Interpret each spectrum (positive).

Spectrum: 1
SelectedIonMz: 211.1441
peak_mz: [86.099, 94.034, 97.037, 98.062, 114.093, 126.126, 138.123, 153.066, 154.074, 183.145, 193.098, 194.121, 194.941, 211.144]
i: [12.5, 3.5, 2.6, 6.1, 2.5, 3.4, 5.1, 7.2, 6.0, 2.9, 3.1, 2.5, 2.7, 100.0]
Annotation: The ion is C11H19N2O2+. Eluted at 2.0 min.

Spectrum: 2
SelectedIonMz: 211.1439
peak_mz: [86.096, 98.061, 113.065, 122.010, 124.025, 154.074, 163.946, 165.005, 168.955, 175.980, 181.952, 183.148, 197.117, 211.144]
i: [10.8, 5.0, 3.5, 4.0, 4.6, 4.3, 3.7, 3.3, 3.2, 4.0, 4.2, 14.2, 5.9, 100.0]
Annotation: Neutral losses: CO to 183.148. Fragments: 183.148 C10H19N2O+, 86.096 C5H12N+. Ion C11H19N2O2+, likely [M+H]+ of C11H18N2O2; structure open. Eluted at 2.0 min.

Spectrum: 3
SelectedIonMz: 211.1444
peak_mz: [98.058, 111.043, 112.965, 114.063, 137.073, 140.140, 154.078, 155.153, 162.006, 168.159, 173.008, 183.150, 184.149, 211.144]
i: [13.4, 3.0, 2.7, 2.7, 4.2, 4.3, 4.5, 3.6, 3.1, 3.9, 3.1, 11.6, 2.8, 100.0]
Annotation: The ion is C11H19N2O2+. Eluted at 2.1 min.

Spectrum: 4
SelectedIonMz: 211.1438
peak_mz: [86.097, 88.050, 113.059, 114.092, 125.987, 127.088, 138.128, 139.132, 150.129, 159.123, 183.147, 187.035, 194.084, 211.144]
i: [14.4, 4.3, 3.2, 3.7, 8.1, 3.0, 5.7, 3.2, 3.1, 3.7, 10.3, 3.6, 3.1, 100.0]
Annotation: Neutral losses: CO to 183.147. [M+H]+ of C11H18N2O2; a weak lead is Cyclo(proline-leucine), CC(C)CC1NC(=O)C2CCCN2C1=O or something close to it. Eluted at 2.1 min.

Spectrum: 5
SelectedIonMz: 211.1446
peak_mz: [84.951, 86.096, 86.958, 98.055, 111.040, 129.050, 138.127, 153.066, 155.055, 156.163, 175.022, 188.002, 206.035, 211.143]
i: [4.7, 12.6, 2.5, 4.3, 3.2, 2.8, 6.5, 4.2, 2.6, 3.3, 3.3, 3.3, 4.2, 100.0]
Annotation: Tentative composition C11H19N2O2+. Eluted at 2.1 min.

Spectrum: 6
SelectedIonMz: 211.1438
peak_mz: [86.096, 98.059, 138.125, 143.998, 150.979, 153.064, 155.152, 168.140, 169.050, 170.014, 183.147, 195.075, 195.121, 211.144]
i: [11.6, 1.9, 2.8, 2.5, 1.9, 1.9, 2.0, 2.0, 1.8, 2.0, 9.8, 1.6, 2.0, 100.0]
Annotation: Ion C11H19N2O2+, likely [M+H]+ of C11H18N2O2; structure open. Eluted at 2.2 min.

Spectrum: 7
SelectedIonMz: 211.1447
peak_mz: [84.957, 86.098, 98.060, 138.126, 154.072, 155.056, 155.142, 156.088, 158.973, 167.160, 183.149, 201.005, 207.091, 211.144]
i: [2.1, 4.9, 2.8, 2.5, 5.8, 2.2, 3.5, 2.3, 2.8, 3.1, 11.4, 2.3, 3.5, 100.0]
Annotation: Neutral losses: CO to 183.149. Ion C11H19N2O2+, likely [M+H]+ of C11H18N2O2; structure open. Likely class: Carboxylic acids and derivatives. Eluted at 2.2 min.
Structure candidates for C11H18N2O2 [M+H]+, most likely first: Cyclo(proline-leucine), CC(C)CC1NC(=O)C2CCCN2C1=O: 0.17; CCCCC1NC(=O)C2CCCN2C1=O: 0.06; none of these: 0.77

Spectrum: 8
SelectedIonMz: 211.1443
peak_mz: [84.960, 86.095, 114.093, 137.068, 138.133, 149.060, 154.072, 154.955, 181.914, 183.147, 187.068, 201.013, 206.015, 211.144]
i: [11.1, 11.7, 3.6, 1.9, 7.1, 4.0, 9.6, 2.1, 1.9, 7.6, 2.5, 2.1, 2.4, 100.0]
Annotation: Ion C11H19N2O2+, likely [M+H]+ of C11H18N2O2; structure open. Eluted at 2.2 min.

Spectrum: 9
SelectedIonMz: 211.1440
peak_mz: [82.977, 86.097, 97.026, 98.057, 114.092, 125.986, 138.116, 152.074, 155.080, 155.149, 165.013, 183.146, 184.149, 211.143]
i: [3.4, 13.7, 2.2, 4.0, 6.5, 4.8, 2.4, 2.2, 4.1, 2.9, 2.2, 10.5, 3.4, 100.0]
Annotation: Neutral losses: C4H8 to 155.080. The ion is C11H19N2O2+. Eluted at 2.2 min.

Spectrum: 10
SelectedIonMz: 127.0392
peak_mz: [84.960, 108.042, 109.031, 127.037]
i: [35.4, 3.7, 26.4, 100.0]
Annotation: Tentative composition C6H7O3+. A better scan would help confirm this. Eluted at 2.2 min.

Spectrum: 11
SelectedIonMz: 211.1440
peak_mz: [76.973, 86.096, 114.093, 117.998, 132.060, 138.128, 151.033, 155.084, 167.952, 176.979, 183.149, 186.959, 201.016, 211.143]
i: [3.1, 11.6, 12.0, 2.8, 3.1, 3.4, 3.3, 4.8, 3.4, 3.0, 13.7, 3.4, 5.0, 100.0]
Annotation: Neutral losses: CO to 183.149. [M+H]+ of C11H18N2O2; a weak lead is Cyclo(proline-leucine), CC(C)CC1NC(=O)C2CCCN2C1=O or something close to it. Eluted at 2.3 min.

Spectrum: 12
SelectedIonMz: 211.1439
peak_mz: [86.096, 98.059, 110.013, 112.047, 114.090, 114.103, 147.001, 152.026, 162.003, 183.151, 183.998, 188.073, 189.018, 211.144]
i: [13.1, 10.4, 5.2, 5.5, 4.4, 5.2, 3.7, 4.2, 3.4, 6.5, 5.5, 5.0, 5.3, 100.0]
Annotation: Ion C11H19N2O2+, likely [M+H]+ of C11H18N2O2; structure open. Eluted at 2.3 min.

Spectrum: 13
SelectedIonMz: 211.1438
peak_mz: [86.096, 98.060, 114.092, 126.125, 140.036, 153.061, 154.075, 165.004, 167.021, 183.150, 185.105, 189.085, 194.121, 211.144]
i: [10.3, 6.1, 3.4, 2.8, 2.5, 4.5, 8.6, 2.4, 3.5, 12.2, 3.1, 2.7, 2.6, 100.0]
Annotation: Neutral losses: CO to 183.150. Likely Cyclo(proline-leucine), CC(C)CC1NC(=O)C2CCCN2C1=O or a close isomer (C11H18N2O2, [M+H]+). Eluted at 2.4 min.

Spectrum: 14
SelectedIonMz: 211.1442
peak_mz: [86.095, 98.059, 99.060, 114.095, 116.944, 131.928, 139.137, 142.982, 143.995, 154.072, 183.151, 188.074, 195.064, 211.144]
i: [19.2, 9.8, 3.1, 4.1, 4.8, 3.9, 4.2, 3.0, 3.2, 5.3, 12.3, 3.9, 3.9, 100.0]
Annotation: Main product ions: 98.059 C5H8NO+, 86.095 C5H12N+. The ion is C11H19N2O2+. Eluted at 2.4 min.

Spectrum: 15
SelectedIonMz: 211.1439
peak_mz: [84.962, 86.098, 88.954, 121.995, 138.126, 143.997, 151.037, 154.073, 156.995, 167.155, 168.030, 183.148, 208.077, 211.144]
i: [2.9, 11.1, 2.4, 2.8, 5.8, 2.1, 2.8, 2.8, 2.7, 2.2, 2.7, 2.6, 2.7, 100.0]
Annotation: Neutral losses: CO to 183.148. The ion is C11H19N2O2+. Eluted at 2.4 min.

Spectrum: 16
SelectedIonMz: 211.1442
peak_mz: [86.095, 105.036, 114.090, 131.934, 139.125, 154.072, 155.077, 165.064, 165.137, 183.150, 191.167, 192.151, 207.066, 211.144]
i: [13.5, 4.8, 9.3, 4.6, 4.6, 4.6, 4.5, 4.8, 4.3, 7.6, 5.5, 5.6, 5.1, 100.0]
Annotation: Neutral losses: CO to 183.150. Fragment formulas: 183.150 C10H19N2O+, 114.090 C6H12NO+. The ion is C11H19N2O2+. Eluted at 2.4 min.

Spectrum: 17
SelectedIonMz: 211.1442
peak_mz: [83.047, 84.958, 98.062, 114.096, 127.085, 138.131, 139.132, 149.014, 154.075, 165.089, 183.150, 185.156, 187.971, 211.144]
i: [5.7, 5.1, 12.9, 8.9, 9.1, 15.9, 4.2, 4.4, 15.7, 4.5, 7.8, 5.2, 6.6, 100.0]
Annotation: The ion is C11H19N2O2+. Eluted at 2.4 min.

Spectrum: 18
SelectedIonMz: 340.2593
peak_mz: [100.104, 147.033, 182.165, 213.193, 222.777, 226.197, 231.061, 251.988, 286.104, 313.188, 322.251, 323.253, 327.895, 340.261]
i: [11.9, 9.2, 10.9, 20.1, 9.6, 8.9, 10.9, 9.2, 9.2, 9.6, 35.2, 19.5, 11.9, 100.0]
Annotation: Tentative composition C18H34N3O3+. Another ion of the same compound would help confirm this. Eluted at 2.4 min.

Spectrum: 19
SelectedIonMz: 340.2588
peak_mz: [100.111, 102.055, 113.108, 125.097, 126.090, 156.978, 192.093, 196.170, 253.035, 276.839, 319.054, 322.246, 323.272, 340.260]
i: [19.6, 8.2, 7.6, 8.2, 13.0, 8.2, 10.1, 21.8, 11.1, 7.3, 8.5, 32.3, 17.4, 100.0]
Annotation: Neutral losses: H2O to 322.246. Tentative composition C18H34N3O3+. Eluted at 2.5 min.

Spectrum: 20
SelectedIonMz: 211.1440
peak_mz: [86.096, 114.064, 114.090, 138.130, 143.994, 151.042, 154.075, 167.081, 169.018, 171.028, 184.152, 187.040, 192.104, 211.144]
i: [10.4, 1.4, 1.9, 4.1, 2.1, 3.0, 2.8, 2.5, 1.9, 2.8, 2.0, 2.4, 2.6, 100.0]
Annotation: Ion C11H19N2O2+, likely [M+H]+ of C11H18N2O2; structure open. Eluted at 2.5 min.

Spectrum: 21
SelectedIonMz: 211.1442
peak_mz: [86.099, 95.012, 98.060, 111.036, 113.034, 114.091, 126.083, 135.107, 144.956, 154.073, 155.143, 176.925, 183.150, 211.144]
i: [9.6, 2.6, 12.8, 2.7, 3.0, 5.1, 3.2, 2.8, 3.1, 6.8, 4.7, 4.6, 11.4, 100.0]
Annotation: [M+H]+ of C11H18N2O2; a weak lead is Cyclo(proline-leucine), CC(C)CC1NC(=O)C2CCCN2C1=O or something close to it. Eluted at 2.5 min.

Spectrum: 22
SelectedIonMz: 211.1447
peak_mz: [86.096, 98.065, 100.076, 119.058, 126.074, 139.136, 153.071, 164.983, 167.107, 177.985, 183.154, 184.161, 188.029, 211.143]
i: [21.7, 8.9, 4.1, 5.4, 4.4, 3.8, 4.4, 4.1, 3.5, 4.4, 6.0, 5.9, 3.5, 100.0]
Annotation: Assigned ions: 167.107 C10H15O2+, 100.076 C5H10NO+, 86.096 C5H12N+. Tentative composition C11H19N2O2+. Eluted at 2.5 min.

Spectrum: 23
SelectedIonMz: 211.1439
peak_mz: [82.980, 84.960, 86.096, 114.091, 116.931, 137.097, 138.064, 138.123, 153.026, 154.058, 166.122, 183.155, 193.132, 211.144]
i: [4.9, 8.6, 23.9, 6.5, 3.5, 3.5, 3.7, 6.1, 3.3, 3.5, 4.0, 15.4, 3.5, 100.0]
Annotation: Neutral losses: H2O to 193.132, CH3NO to 166.122. Ion C11H19N2O2+, likely [M+H]+ of C11H18N2O2; structure open. Eluted at 2.5 min.

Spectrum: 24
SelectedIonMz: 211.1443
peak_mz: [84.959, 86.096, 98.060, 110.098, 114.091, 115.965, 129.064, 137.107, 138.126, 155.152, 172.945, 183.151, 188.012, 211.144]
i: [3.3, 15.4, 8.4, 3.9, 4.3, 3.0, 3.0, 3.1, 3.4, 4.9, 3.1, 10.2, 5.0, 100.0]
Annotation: [M+H]+ of C11H18N2O2; a weak lead is Cyclo(proline-leucine), CC(C)CC1NC(=O)C2CCCN2C1=O or something close to it. Eluted at 2.5 min.

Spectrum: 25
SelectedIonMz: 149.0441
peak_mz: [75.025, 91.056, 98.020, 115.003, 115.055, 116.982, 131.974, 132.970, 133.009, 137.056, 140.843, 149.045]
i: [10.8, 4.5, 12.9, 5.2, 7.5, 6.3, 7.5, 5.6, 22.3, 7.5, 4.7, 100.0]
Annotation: Tentative composition C5H9O5+. A better scan would help confirm this. Eluted at 2.6 min.

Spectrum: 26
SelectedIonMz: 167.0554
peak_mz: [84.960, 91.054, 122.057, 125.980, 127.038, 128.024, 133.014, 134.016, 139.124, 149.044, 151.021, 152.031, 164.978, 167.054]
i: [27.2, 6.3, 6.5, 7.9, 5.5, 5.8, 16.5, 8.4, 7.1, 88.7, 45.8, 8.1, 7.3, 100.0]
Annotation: Neutral losses: H2O to 149.044. Tentative composition C5H11O6+. Another ion of the same compound would help confirm this. Eluted at 2.6 min.

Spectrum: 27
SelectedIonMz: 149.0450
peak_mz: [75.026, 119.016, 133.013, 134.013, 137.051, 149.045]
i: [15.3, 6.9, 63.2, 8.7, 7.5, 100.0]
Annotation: Tentative composition C5H9O5+. A better scan would help confirm this. Eluted at 2.6 min.

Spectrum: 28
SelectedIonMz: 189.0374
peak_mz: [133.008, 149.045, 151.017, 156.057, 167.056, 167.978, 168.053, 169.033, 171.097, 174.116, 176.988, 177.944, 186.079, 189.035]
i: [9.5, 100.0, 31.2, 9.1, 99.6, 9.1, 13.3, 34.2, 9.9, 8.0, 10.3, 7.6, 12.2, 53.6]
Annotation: Likely siloxane background ion. Eluted at 2.6 min.

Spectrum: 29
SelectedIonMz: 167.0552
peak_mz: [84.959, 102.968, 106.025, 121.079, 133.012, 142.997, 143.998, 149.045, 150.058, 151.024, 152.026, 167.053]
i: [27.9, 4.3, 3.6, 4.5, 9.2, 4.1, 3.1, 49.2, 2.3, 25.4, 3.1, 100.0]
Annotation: Neutral losses: H2O to 149.045. Tentative composition C5H11O6+. Eluted at 2.6 min.
Structure candidates for C5H10O6 [M+H]+, most likely first: Xylonic acid, O=C(O)C(O)C(O)C(O)CO: 0.50; none of these: 0.50

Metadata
Acquired on: maXis
Run type: blank
Method: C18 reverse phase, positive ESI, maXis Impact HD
Title: HMP cultures full set
